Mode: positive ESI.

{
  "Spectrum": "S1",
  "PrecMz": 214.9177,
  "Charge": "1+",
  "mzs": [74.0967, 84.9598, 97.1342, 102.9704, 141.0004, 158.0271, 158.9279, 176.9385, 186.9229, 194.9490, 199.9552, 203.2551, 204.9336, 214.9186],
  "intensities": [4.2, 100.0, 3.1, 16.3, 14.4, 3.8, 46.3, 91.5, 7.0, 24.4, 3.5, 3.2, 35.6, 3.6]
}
Reads as inorganic or metal-containing ion. Retention 2.3 min.

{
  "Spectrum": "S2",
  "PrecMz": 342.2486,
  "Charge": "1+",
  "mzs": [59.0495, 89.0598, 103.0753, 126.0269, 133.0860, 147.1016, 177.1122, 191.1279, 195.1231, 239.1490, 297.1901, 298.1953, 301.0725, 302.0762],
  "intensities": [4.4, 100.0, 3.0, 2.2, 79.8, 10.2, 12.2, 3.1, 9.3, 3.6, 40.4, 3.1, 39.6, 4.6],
  "annotation": ["C3H7O+", "C4H9O2+", "", "", "C6H13O3+", "C7H15O3+", "C8H17O4+", "", "C8H19O5+", "", "C13H29O7+ (loss of C2H7N)", "", "", ""]
}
Likely formula C15H32O7 ([M+NH4]+, ion C15H36NO7+). This scan alone may not settle the call. Retention 2.3 min.
Ranked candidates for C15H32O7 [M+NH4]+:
- CC(C)OCCOCCOCCOCCOCCOCCO (0.10)
- CCCOCCOCCOCCOCCOCCOCCO (0.03)
- none of these (0.87)

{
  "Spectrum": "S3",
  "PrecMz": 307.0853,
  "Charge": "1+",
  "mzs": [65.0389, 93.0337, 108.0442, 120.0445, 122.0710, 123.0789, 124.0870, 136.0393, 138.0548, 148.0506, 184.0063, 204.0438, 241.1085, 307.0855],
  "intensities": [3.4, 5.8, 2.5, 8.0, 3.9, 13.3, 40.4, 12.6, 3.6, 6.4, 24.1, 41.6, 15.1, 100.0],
  "annotation": ["C5H5+", "C6H5O+", "C6H6NO+", "C7H6NO+", "C6H8N3+", "C6H9N3+•", "C6H10N3+", "C7H6NO2+", "C7H8NO2+", "C7H6N3O+", "C7H6NO3S+", "C6H10N3O3S+", "C13H13N4O+ (loss of H2O2S)", "C13H15N4O3S+ precursor"]
}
Likely Cc1cc(C)nc(NS(=O)(=O)c2ccc(NC=O)cc2)n1 (C13H14N4O3S, [M+H]+). Class: Benzene and substituted derivatives. Retention 2.4 min.
Ranked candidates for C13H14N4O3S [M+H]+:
- Cc1cc(C)nc(NS(=O)(=O)c2ccc(NC=O)cc2)n1 (0.73)
- none of these (0.27)

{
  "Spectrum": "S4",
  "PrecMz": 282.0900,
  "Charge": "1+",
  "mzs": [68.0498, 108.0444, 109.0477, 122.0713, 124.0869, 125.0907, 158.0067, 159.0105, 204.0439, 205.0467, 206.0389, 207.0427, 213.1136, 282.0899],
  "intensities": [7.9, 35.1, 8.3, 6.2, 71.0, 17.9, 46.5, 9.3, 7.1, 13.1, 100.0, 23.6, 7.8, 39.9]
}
Low-mass fragments fit 124.0869 C6H10N3+, 122.0713 C6H8N3+, 108.0444 C6H6NO+, 68.0498 C4H6N+. No confident formula. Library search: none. Retention 2.4 min.

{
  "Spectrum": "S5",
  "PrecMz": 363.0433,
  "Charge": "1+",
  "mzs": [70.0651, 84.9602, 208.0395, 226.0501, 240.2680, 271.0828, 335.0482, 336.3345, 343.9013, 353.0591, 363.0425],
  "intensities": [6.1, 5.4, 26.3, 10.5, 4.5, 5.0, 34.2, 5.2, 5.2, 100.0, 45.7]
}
Precursor loses CO to 335.0482. Low-mass fragments fit 70.0651 C4H8N+. No confident formula. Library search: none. Retention 2.4 min.

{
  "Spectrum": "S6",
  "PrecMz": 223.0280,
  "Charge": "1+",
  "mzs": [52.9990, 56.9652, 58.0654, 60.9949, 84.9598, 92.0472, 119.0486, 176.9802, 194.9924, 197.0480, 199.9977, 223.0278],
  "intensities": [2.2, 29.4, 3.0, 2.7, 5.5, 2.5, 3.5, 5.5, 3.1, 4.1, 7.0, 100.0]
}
Reads as inorganic or metal-containing ion. Retention 2.4 min.

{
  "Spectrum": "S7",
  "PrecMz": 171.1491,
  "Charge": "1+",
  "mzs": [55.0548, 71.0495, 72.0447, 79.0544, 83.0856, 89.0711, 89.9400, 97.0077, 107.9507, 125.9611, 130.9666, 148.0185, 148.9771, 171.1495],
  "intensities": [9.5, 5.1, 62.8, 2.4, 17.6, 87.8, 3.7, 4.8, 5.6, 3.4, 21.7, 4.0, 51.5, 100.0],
  "annotation": ["C4H7+", "C4H7O+", "C3H6NO+ (loss of C6H13N)", "", "C6H11+ (loss of C3H8N2O)", "C3H9N2O+ (loss of C6H10)", "", "", "", "", "", "", "", "C9H19N2O+ precursor"]
}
[M+H]+ of C9H18N2O; best candidate, uncertain: 3-Cyclohexyl-1,1-dimethylurea, CN(C)C(=O)NC1CCCCC1. Retention 2.4 min.
Ranked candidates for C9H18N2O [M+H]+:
- 3-Cyclohexyl-1,1-dimethylurea, CN(C)C(=O)NC1CCCCC1 (0.59)
- none of these (0.41)

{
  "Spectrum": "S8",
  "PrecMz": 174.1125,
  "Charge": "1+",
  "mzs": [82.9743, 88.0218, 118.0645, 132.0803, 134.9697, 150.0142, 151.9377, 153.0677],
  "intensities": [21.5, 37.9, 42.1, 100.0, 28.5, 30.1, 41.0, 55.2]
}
Best ion formula, uncertain: C8H16NO3+. Retention 2.4 min.

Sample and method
Sample origin: Homo sapiens
Acquired on: Q Exactive
Preparation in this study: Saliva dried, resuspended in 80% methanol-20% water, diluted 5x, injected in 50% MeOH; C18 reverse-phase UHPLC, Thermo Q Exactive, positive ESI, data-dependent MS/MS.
Material: saliva
Time: waking
Extract: 80% methanol
Study: SEED - Saliva Dataset
